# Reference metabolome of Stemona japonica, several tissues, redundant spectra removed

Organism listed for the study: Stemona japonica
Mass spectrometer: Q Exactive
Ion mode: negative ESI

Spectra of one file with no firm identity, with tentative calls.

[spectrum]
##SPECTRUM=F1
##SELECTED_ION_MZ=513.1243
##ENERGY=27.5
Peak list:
(69.034, 1) (71.050, 6)[C4H7O-] (85.029, 5)[C4H5O2-] (87.045, 5)[C4H7O2-] (97.029, 1)
(112.016, 3) (113.025, 1) (115.040, 61)[C5H7O3-] (130.088, 8) (159.030, 95)[C6H7O5-]
(160.034, 2) (191.056, 100)[C7H11O6-] (192.060, 2) (199.010, 8)[C4H7O9-] (243.085, 1)
(339.020, 1) (343.172, 2) (344.177, 2) (346.936, 1) (353.088, 16)[C16H17O9-]
(415.251, 2) (438.952, 1)
Interpretation: Ion C22H25O14-, likely [M-H]- of C22H26O14; structure open. (p = 0.73)

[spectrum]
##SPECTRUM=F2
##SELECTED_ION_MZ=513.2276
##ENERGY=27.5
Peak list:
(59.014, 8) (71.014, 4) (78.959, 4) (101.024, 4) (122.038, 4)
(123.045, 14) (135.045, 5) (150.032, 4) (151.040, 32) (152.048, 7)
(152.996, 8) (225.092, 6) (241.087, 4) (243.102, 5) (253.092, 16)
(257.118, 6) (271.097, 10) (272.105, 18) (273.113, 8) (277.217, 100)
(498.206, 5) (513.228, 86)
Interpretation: Small ions: 123.045 C7H7O2-, 59.014 C2H3O2-. Formula candidates: C25H38O9P-, score 0.23. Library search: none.

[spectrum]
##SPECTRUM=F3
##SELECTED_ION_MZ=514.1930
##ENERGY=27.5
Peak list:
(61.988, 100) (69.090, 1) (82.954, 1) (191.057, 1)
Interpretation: Best ion formula, uncertain: C23H32NO12-. (p = 0.52)

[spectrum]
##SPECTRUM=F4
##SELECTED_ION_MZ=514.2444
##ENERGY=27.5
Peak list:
(61.988, 5) (122.037, 6) (131.050, 13)[C9H7O-] (135.045, 11)[C8H7O2-] (137.060, 10)[C8H9O2-]
(146.037, 67)[C9H6O2-•] (147.045, 14)[C9H7O2-] (148.053, 12)[C9H8O2-•] (161.061, 10)[C10H9O2-] (162.032, 7)
(163.040, 8)[C9H7O3-] (178.027, 7) (179.035, 5)[C9H7O4-] (190.027, 42)[C10H6O4-•] (191.035, 14)[C10H7O4-]
(192.043, 9) (205.050, 100)[C11H9O4-] (207.066, 41)[C11H11O4-] (237.077, 97)[C12H13O5-] (249.040, 10)[C12H9O6-]
(252.160, 5)[C14H22NO3-] (514.244, 50)[C28H36NO8- precursor]
Interpretation: Best ion formula, uncertain: C28H36NO8-. (p = 0.65)

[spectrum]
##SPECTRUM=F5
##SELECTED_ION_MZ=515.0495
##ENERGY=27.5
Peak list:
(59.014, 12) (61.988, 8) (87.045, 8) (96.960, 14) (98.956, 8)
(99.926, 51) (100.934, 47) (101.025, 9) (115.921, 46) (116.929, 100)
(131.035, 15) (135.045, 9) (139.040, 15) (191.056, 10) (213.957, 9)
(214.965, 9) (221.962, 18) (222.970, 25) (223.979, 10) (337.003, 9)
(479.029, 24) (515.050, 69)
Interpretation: Precursor loses 2 H2O to 479.029. Small ions: 139.040 C7H7O3-, 131.035 C5H7O4-, 101.025 C4H5O3-, 87.045 C4H7O2-, 59.014 C2H3O2-. Formula: undetermined. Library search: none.

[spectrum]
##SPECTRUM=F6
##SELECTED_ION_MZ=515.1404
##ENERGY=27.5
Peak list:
(59.014, 7)[C2H3O2-] (67.019, 3) (71.014, 4)[C3H3O2-] (85.030, 6)[C4H5O2-] (87.009, 4)[C3H3O3-]
(89.024, 3) (93.035, 18)[C6H5O-] (96.960, 3) (101.024, 2) (111.045, 3)
(113.025, 2) (135.045, 21)[C8H7O2-] (149.061, 2) (161.024, 8)[C9H5O3-] (173.045, 7)[C7H9O5-]
(179.035, 19)[C9H7O4-] (191.056, 100)[C7H11O6-] (221.045, 3) (353.087, 12)[C16H17O9-] (395.097, 2)
(401.109, 8)[C17H21O11-] (515.140, 60)[C22H27O14- precursor]
Interpretation: Tentatively O=C(C=Cc1ccc(OC2OC(CO)C(O)C(O)C2O)c(O)c1)OC1CC(O)(C(=O)O)CC(O)C1O or a related isomer (C22H28O14, [M-H]-). (p = 0.53).
Structure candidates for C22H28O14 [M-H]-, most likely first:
- O=C(C=Cc1ccc(OC2OC(CO)C(O)C(O)C2O)c(O)c1)OC1CC(O)(C(=O)O)CC(O)C1O (34%)
- 4-O-(4-O-glucopyranosylcaffeoyl)quinic acid, O=C(C=Cc1ccc(OC2OC(CO)C(O)C(O)C2O)c(O)c1)OC1C(O)CC(O)(C(=O)O)CC1O (4%)
- not listed (62%)

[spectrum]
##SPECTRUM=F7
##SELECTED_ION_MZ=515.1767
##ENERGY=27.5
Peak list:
(59.014, 100)[C2H3O2-] (71.014, 15)[C3H3O2-] (101.024, 9)[C4H5O3-] (139.040, 12)[C7H7O3-] (146.037, 30)[C9H6O2-•]
(147.041, 9) (161.134, 11)[C12H17-] (187.113, 33)[C13H15O-] (190.027, 14)[C10H6O4-•] (191.033, 8)
(205.050, 40)[C11H9O4-] (205.123, 32)[C13H17O2-] (206.054, 17) (207.067, 19)[C11H11O4-] (229.123, 17)[C15H17O2-]
(237.077, 36)[C12H13O5-] (238.080, 22) (247.134, 11)[C15H19O3-] (249.112, 11) (309.136, 18)
(411.165, 18)[C20H27O9-] (471.185, 9)
Interpretation: Best ion formula, uncertain: C23H31O13-. (p = 0.89)

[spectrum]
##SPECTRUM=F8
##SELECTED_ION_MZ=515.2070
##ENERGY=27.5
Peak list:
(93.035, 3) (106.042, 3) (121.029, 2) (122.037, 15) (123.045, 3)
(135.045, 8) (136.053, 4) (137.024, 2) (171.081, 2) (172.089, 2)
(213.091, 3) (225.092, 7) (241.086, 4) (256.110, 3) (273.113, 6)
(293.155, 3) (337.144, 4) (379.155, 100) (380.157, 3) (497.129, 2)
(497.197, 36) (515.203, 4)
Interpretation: Precursor loses H2O to 497.197. Formula candidates: C31H31O7-, score 0.79; C23H35N2O9S-, score 0.17. If right, neutral C31H32O7, [M-H]-. Under C31H31O7-: peaks explained: 497.197 C31H29O6-, 379.155 C23H23O5-, 337.144 C21H21O4-, 273.113 C16H17O4-, 225.092 C15H13O2-, 135.045 C8H7O2-. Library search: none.

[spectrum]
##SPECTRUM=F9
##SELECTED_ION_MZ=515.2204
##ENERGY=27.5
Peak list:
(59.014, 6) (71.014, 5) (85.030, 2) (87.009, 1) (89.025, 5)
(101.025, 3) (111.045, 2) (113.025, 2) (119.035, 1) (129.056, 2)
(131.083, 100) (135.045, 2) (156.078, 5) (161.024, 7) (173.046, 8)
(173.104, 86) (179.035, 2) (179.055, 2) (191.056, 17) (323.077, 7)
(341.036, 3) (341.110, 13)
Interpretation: Formula candidates: C18H35N4O13-, score 0.56. Under C18H35N4O13-: assigned ions: 341.110 C12H21O11-, 323.077 C15H15O8-, 191.056 C7H11O6-, 173.104 C6H13N4O2-, 173.046 C7H9O5-, 161.024 C9H5O3-, 156.078 C6H10N3O2-, 131.083 C5H11N2O2-, 89.025 C3H5O3-, 71.014 C3H3O2-, 59.014 C2H3O2-. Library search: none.

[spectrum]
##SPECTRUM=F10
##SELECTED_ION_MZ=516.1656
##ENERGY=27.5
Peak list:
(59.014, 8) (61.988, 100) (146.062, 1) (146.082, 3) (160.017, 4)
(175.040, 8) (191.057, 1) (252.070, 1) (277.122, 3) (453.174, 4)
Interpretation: Formula candidates: C21H30N3O10S-, score 0.54. Under C21H30N3O10S-: assigned ions: 175.040 C10H7O3-, 59.014 C2H3O2-. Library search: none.

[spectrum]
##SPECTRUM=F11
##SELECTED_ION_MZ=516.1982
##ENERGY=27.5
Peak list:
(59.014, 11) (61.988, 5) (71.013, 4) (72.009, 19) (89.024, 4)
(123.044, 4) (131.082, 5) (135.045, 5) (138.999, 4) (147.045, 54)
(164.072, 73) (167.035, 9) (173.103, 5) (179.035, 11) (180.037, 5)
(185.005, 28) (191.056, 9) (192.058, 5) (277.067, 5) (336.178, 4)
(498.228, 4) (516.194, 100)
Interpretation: Small ions: 131.082 C5H11N2O2-, 72.009 C2H2NO2-, 71.013 C3H3O2-, 59.014 C2H3O2-. Formula candidates: C25H30N3O9-, score 0.32. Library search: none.

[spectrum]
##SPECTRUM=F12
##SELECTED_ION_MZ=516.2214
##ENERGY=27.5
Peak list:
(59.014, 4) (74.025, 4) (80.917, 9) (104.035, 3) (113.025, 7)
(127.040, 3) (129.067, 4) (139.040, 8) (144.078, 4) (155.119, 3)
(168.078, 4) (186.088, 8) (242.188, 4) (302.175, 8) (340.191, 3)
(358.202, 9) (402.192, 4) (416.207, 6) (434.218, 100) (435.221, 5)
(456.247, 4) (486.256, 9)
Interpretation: Small ions: 139.040 C7H7O3-, 113.025 C5H5O3-. Formula: undetermined. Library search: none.

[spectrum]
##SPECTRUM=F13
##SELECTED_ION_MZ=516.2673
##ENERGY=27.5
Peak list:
(74.025, 14)[C2H4NO2-] (87.056, 8)[C3H7N2O-] (104.035, 11)[C3H6NO3-] (110.025, 4)[C5H4NO2-] (115.088, 5)[C5H11N2O-]
(126.068, 5)[C5H8N3O-] (129.067, 11)[C5H9N2O2-] (130.087, 4)[C6H12NO2-] (143.119, 7)[C7H15N2O-] (144.078, 20)[C5H10N3O2-]
(155.119, 10)[C8H15N2O-] (168.078, 11)[C7H10N3O2-] (186.088, 23)[C7H12N3O3-] (211.145, 7)[C11H19N2O2-] (216.099, 4)[C8H14N3O4-]
(242.187, 12)[C12H24N3O2-] (254.187, 9)[C13H24N3O2-] (424.255, 5) (456.246, 11)[C20H34N5O7- loss of C2H4O2] (486.257, 36)[C21H36N5O8- loss of CH2O]
(498.256, 7)[C22H36N5O8- loss of H2O] (516.267, 100)[C22H38N5O9- precursor]
Interpretation: Best ion formula, uncertain: C22H38N5O9-. (p = 0.60)

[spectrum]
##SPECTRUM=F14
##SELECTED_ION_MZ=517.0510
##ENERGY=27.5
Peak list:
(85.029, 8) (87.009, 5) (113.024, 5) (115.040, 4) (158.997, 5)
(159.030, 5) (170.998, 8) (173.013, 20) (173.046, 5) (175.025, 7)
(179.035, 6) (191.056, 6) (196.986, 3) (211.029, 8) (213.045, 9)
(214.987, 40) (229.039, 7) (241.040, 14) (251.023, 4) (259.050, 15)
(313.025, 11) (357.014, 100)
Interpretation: Small ions: 173.046 C7H9O5-, 159.030 C6H7O5-, 87.009 C3H3O3-, 85.029 C4H5O2-. Formula: undetermined. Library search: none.

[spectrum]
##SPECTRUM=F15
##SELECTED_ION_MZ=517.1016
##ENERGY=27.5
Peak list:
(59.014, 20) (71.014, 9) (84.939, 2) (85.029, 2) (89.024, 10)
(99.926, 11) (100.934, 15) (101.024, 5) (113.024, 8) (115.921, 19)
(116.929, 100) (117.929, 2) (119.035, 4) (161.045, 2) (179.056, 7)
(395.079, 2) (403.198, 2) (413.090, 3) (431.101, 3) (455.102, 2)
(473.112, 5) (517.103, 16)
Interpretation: Small ions: 113.024 C5H5O3-, 89.024 C3H5O3-, 71.014 C3H3O2-, 59.014 C2H3O2-. Formula: undetermined. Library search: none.

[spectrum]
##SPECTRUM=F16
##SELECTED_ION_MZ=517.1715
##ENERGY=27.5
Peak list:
(59.014, 6)[C2H3O2-] (61.988, 3) (71.014, 1) (84.951, 3) (191.056, 1)
(198.068, 1) (207.102, 2) (253.087, 4)[C16H13O3-] (254.095, 47)[C16H14O3-•] (255.099, 7)
(269.118, 100)[C17H17O3-] (270.121, 23) (277.251, 1)
Interpretation: Best ion formula, uncertain: C26H29O11-. (p = 0.63)

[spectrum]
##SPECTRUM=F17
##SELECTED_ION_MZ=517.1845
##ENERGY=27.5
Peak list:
(59.014, 69)[C2H3O2-] (61.988, 37) (71.014, 35)[C3H3O2-] (73.029, 12)[C3H5O2-] (84.951, 19)
(85.030, 15)[C4H5O2-] (89.024, 18)[C3H5O3-] (96.960, 16) (101.025, 19)[C4H5O3-] (113.025, 19)[C5H5O3-]
(137.024, 10)[C7H5O3-] (161.024, 12)[C9H5O3-] (191.056, 12)[C7H11O6-] (273.113, 12)[C16H17O4-] (286.066, 33)
(298.122, 9) (301.091, 43) (301.143, 12)[C12H26ClO6-] (435.044, 9) (435.164, 13)
(481.207, 100)[C24H33O10- loss of HCl] (517.186, 49)[C24H34ClO10- precursor]
Interpretation: Best ion formula, uncertain: C24H34ClO10-. (p = 0.60)

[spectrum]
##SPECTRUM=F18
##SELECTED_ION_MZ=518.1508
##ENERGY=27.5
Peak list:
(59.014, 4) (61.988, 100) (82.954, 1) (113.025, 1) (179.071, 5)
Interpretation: Formula candidates: C21H28NO14-, score 0.86. Under C21H28NO14-: main product ions: 179.071 C10H11O3-, 59.014 C2H3O2-. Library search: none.

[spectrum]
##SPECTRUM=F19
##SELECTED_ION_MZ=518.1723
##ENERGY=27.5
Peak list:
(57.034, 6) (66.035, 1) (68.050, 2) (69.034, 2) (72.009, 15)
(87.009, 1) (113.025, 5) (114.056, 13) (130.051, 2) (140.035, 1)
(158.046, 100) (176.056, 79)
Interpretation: Small ions: 158.046 C6H8NO4-, 114.056 C5H8NO2-, 113.025 C5H5O3-, 72.009 C2H2NO2-, 57.034 C3H5O-. Formula candidates: C31H24N3O5-, score 0.16. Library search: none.

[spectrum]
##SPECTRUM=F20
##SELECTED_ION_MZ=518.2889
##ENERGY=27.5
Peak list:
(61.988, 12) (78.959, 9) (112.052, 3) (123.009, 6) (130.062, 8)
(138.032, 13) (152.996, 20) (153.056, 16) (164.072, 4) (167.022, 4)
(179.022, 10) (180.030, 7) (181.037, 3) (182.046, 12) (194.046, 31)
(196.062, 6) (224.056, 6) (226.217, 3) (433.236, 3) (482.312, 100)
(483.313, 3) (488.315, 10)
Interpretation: Precursor loses HCl to 482.312. Small ions: 153.056 C8H9O3-. Formula: undetermined. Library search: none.

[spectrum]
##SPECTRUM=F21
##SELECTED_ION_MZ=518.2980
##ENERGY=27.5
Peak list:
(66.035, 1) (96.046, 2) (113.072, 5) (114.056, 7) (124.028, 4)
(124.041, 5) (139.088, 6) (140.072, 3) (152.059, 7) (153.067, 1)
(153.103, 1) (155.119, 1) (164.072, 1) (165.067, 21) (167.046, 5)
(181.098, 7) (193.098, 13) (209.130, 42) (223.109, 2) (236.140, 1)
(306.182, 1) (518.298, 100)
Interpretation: Small ions: 140.072 C7H10NO2-, 139.088 C7H11N2O-, 124.041 C6H6NO2-, 114.056 C5H8NO2-, 113.072 C5H9N2O-. Formula candidates: C26H40N5O6-, score 0.22. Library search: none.

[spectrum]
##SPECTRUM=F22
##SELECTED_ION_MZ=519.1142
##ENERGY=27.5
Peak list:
(59.014, 8)[C2H3O2-] (61.988, 3) (71.014, 4) (89.024, 4) (113.024, 5)[C5H5O3-]
(151.004, 6) (183.045, 3) (199.040, 7)[C12H7O3-] (227.035, 7)[C13H7O4-] (243.030, 23)[C13H7O5-]
(255.030, 18) (271.025, 40) (272.032, 4) (285.040, 4)[C15H9O6-] (299.020, 67)
(300.027, 25)[C15H8O7-•] (314.043, 55)[C16H10O7-•] (315.051, 100)[C16H11O7-] (316.055, 3) (357.097, 2)
(405.213, 3) (519.114, 52)[C24H23O13- precursor]
Interpretation: Tentatively isorhamnetin 3-(6''-acetylgalactoside), COc1cc(-c2oc3cc(O)cc(O)c3c(=O)c2OC2OC(COC(C)=O)C(O)C(O)C2O)ccc1O or a related isomer (C24H24O13, [M-H]-). Likely class: Flavonoids. (p = 0.52).
Structure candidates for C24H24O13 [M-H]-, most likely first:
- isorhamnetin 3-(6''-acetylgalactoside), COc1cc(-c2oc3cc(O)cc(O)c3c(=O)c2OC2OC(COC(C)=O)C(O)C(O)C2O)ccc1O (20%)
- not listed (80%)
